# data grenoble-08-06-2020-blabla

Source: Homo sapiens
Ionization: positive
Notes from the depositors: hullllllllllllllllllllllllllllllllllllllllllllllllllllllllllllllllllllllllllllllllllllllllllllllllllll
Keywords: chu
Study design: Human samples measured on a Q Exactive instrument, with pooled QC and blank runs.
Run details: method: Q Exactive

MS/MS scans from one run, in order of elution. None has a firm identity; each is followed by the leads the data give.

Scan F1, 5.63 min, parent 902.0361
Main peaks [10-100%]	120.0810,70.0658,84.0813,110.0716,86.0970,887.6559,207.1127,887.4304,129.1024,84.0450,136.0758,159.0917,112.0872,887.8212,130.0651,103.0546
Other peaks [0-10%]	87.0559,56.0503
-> Fragments with one fitting formula: 136.0758 C8H10NO+, 130.0651 C9H8N+, 129.1024 C6H13N2O+, 120.0810 C8H10N+, 112.0872 C5H10N3+, 110.0716 C5H8N3+, 103.0546 C8H7+, 87.0559 C3H7N2O+, 86.0970 C5H12N+, 84.0813 C5H10N+, 84.0450 C4H6NO+, 70.0658 C4H8N+. Commonly read as 136.0758 (tyrosine immonium), 120.0810 (phenylalanine immonium), 110.0716 (histidine immonium), though other structures fit. No confident formula. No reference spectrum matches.

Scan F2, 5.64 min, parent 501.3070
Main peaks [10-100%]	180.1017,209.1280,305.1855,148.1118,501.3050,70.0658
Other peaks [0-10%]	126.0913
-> Fragments with one fitting formula: 126.0913 C7H12NO+, 70.0658 C4H8N+. No confident formula. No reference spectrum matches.

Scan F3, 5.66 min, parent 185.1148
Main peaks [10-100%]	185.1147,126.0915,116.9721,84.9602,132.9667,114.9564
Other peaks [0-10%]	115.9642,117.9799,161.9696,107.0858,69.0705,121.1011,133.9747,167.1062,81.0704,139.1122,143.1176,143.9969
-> Reads as inorganic or metal-containing ion. This scan alone may not settle the call. Estimated probability 0.78.

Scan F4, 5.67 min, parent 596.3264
Main peaks [10-100%]	596.3260 [precursor],155.0273 [C6H7N2OS+],250.1588 [C10H24N3O2S+],98.0063 [C4H4NS+],187.0897 [C8H15N2OS+],213.0689 [C7H11N5OS+•],116.0167 [C4H6NOS+],284.1424 [C18H20O3+•],156.0475 [C7H10NOS+]
Other peaks [0-10%]	117.0700 [C9H9+],268.1693 [C10H26N3O3S+],120.0807 [C8H10N+],91.0547 [C7H7+],285.1964 [C18H25N2O+],138.0368 [C7H8NS+],169.0793 [C8H13N2S+],105.0700 [C8H9+],140.0525 [C7H10NS+]
-> [M+H]+ of C32H45N5O4S; best candidate, uncertain: CC(C)C(NC(=O)N(C)Cc1csc(C(C)(C)O)n1)C(=O)NC(Cc1ccccc1)CC(O)C(N)Cc1ccccc1. Estimated probability 0.51.
Candidates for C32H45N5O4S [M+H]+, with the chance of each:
CC(C)C(NC(=O)N(C)Cc1csc(C(C)(C)O)n1)C(=O)NC(Cc1ccccc1)CC(O)C(N)Cc1ccccc1: 51%
CC(C)C1=NC(CN(C)C(=O)NC(C(=O)NC(Cc2ccccc2)CC(O)C(N)Cc2ccccc2)C(C)C)=CS1=O: 4%
CC(C)c1scc(CN(C)C(=O)NC(C(=O)NC(Cc2ccccc2)CC(O)C(N)Cc2ccccc2)C(C)C)[n+]1[O-]: 3%
something else: 42%

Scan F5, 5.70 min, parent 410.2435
Main peaks [10-100%]	410.2429 [precursor],91.0546 [C7H7+],392.2328,117.0699 [C9H9+],250.1587,143.0814 [C6H11N2O2+],105.0703 [C8H9+],146.0964 [C10H12N+],129.0701 [C10H9+]
Other peaks [0-10%]	72.0815 [C4H10N+],346.2275,120.0807 [C8H10N+],350.0987,90.0221
-> C24H32N3O3+; most likely C24H31N3O3 as [M+H]+. No structure assigned. Estimated probability 0.81.

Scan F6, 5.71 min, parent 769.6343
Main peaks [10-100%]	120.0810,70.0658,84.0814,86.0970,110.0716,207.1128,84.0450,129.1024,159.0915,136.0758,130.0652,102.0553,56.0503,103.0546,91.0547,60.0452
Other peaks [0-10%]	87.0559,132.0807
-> Fragments with one fitting formula: 136.0758 C8H10NO+, 132.0807 C9H10N+, 130.0652 C9H8N+, 129.1024 C6H13N2O+, 120.0810 C8H10N+, 110.0716 C5H8N3+, 103.0546 C8H7+, 102.0553 C4H8NO2+, 91.0547 C7H7+, 87.0559 C3H7N2O+, 86.0970 C5H12N+, 84.0814 C5H10N+, 84.0450 C4H6NO+, 70.0658 C4H8N+. Commonly read as 136.0758 (tyrosine immonium), 120.0810 (phenylalanine immonium), 110.0716 (histidine immonium), though other structures fit. No confident formula. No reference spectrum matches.

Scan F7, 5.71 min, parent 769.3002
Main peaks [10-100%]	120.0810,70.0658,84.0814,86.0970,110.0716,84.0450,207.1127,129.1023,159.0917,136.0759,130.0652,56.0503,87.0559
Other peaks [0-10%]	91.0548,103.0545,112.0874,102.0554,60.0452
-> Fragments with one fitting formula: 159.0917 C10H11N2+, 136.0759 C8H10NO+, 130.0652 C9H8N+, 129.1023 C6H13N2O+, 120.0810 C8H10N+, 112.0874 C5H10N3+, 110.0716 C5H8N3+, 103.0545 C8H7+, 102.0554 C4H8NO2+, 91.0548 C7H7+, 87.0559 C3H7N2O+, 86.0970 C5H12N+, 84.0814 C5H10N+, 84.0450 C4H6NO+, 70.0658 C4H8N+. Commonly read as 159.0917 (tryptophan immonium), 136.0759 (tyrosine immonium), 120.0810 (phenylalanine immonium), though other structures fit. No confident formula. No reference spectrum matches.

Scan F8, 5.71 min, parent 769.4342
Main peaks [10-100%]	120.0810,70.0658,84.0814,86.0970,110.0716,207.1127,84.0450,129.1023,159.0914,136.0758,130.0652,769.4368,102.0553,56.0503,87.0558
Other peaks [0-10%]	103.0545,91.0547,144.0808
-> Fragments with one fitting formula: 144.0808 C10H10N+, 136.0758 C8H10NO+, 130.0652 C9H8N+, 129.1023 C6H13N2O+, 120.0810 C8H10N+, 110.0716 C5H8N3+, 103.0545 C8H7+, 102.0553 C4H8NO2+, 91.0547 C7H7+, 87.0558 C3H7N2O+, 86.0970 C5H12N+, 84.0814 C5H10N+, 84.0450 C4H6NO+, 70.0658 C4H8N+. Commonly read as 136.0758 (tyrosine immonium), 130.0652 (indole methylene), 120.0810 (phenylalanine immonium), though other structures fit. No confident formula. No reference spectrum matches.

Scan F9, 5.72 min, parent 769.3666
Main peaks [10-100%]	120.0810 [C8H10N+],70.0658 [C4H8N+],84.0814 [C5H10N+],110.0716,86.0970 [C5H12N+],84.0450 [C4H6NO+],207.1126 [C11H15N2O2+],129.1023 [C6H13N2O+],159.0915 [C10H11N2+],136.0758 [C8H10NO+],130.0652 [C9H8N+],102.0554 [C4H8NO2+],56.0503 [C3H6N+],103.0545 [C8H7+]
Other peaks [0-10%]	91.0546 [C7H7+],132.0807 [C9H10N+],121.0843,112.0872
-> Ion formula probably C42H54N2NaO10+. This ion alone may not settle the call. Estimated probability 0.73.

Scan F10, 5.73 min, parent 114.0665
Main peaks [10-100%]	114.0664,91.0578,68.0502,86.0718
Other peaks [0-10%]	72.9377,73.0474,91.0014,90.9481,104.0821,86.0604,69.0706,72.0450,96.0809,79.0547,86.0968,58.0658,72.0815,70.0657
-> Ion formula probably C4H8N3O+. The call may need more than this one scan.

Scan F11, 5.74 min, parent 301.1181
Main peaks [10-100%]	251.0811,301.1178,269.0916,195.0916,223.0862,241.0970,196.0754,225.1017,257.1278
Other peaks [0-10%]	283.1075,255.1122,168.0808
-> C16H17N2O4+; most likely C16H16N2O4 as [M+H]+. No structure assigned.

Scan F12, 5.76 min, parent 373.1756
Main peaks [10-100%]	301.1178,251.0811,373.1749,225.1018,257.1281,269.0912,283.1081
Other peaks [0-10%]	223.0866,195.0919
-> Ion formula C20H25N2O5+; adduct and structure open.

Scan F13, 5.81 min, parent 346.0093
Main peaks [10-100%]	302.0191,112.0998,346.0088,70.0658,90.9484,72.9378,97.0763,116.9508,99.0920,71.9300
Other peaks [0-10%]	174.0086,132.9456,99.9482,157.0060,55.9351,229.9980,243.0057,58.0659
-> Likely iron adduct ion: FeC10H14N2O8+. Estimated probability 0.67.

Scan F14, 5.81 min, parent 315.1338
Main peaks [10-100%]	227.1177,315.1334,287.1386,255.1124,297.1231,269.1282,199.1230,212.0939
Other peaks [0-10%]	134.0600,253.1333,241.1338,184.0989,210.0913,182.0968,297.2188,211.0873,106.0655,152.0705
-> Tentatively C=CC1=C(C)C(=O)NC1=Cc1[nH]c(C=O)c(CCC(=O)O)c1C or a related isomer (C17H18N2O4, [M+H]+).

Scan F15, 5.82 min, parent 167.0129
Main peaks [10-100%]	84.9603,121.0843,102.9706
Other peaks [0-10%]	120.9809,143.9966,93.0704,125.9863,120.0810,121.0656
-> Likely calcium adduct ion: CaC5H7N2O2+. This scan alone may not settle the call. Estimated probability 0.74.

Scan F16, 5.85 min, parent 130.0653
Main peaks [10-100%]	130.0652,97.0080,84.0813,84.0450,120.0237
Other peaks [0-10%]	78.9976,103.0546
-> Ion formula C9H8N+; adduct and structure open.

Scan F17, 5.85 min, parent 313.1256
Main peaks [10-100%]	313.1252 [precursor],85.0290 [C4H5O2+],227.0887
Other peaks [0-10%]	57.0706 [C4H9+],86.0322,195.0626 [C8H12NaO4+],60.0813,209.0784 [C9H14NaO4+],81.0704 [C6H9+],95.0861 [C7H11+],109.1012 [C8H13+],85.1016 [C6H13+],57.0343 [C3H5O+],71.0863 [C5H11+],67.0550 [C5H7+],271.9969,59.0049,83.0858 [C6H11+]
-> C13H22NaO7+; most likely C13H22O7 as [M+Na]+. No structure assigned. Estimated probability 0.80.

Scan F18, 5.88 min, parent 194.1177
Main peaks [10-100%]	194.1174 [precursor],135.0440 [C8H7O2+ loss of C3H9N],58.0659 [C3H8N+]
Other peaks [0-10%]	107.0494 [C7H7O+ loss of C4H9NO],170.9727,141.9700
-> [M]+ of C11H16NO2; best candidate, uncertain: (4-carboxyphenyl)methyl-trimethylazanium, C[N+](C)(C)Cc1ccc(C(=O)O)cc1. Estimated probability 0.55.
Candidates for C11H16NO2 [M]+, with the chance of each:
(4-carboxyphenyl)methyl-trimethylazanium, C[N+](C)(C)Cc1ccc(C(=O)O)cc1: 55%
(3-carboxyphenyl)methyl-trimethylazanium, C[N+](C)(C)Cc1cccc(C(=O)O)c1: 6%
something else: 39%

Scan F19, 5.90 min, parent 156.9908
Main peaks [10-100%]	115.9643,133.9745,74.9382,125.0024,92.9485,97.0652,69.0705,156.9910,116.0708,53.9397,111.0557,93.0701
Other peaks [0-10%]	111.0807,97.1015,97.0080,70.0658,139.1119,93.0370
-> Reads as inorganic or metal-containing ion. Estimated probability 0.80.

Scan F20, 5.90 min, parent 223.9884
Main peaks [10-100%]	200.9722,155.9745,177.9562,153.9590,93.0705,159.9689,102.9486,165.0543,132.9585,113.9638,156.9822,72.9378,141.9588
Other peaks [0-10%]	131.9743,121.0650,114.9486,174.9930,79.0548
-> Reads as inorganic or metal-containing ion. Estimated probability 0.80.

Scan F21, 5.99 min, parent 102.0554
Main peaks [10-100%]	85.0290 [C4H5O2+ loss of NH3],102.0553 [precursor],87.0684,57.0343 [C3H5O+ loss of CH3NO],56.9656,60.0452 [C2H6NO+ loss of C2H2O]
Other peaks [0-10%]	84.0449 [C4H6NO+ loss of H2O],56.0503 [C3H6N+ loss of CH2O2],74.0607 [C3H8NO+ loss of CO],79.0185,61.0404,88.0238
-> C4H8NO2+; most likely C4H7NO2 as [M+H]+. No structure assigned. Estimated probability 0.75.
Candidates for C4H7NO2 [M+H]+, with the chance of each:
Acetoacetamide, CC(=O)CC(N)=O: 27%
something else: 73%

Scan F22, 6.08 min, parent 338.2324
Main peaks [10-100%]	338.2323 [precursor],85.0290 [C4H5O2+],93.0705 [C7H9+],135.1170 [C10H15+],60.0816 [C3H10N+]
Other peaks [0-10%]	107.0857 [C8H11+],79.0548 [C6H7+],81.0705 [C6H9+],67.0550 [C5H7+],91.0547 [C7H7+],95.0859 [C7H11+],144.1018 [C7H14NO2+],133.1011 [C10H13+]
-> C19H32NO4+; most likely C19H31NO4 as [M+H]+. No structure assigned. Estimated probability 0.79.

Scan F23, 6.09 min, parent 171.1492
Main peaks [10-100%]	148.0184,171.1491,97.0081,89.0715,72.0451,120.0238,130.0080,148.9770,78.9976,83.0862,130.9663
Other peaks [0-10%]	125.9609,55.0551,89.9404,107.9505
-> C9H19N2O+; most likely C9H18N2O as [M+H]+. No structure assigned. Much of the strong signal is not assigned to this ion.

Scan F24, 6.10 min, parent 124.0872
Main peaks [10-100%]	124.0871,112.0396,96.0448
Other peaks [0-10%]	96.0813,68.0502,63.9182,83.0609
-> Ion formula probably C6H10N3+. The call may need more than this one scan.

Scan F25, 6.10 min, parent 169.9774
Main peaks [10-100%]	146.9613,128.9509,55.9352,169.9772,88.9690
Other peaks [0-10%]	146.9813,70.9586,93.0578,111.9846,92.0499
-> Reads as inorganic or metal-containing ion. Estimated probability 0.80.
